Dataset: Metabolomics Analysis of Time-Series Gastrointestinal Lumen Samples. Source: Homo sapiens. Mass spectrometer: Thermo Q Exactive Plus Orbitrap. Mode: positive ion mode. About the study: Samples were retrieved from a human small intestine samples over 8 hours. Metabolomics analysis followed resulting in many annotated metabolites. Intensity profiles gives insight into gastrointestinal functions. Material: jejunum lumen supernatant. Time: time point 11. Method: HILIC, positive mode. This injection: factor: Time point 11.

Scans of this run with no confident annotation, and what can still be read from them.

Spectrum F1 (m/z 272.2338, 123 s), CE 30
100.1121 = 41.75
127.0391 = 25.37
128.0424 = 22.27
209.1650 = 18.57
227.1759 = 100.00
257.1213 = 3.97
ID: Ranked ion formulas (unconfirmed): C14H30N3O2+ (64% of fragment height). If right, neutral C14H29N3O2, [M+H]+. If C14H30N3O2+: assigned ions: 227.1759 C12H23N2O2+, 209.1650 C12H21N2O+, 100.1121 C6H14N+. Neutral losses: C2H7N to 227.1759.

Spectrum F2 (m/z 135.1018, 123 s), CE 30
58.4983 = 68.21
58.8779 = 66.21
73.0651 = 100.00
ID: The ion is C6H15O3+. This scan alone may not settle the call. Much of the strong signal is not assigned to this ion.

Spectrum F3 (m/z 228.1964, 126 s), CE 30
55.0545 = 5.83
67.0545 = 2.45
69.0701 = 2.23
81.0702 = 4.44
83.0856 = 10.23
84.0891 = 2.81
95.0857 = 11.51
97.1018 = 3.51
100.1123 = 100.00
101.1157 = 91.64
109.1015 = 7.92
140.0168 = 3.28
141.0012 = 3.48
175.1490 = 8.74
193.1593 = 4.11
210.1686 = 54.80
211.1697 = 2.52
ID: [M+H]+ of C13H25NO2; a weak lead is 13-aminotridec-8-enoic acid, NCCCCC=CCCCCCCC(=O)O or something close to it. The spectrum may be mixed.
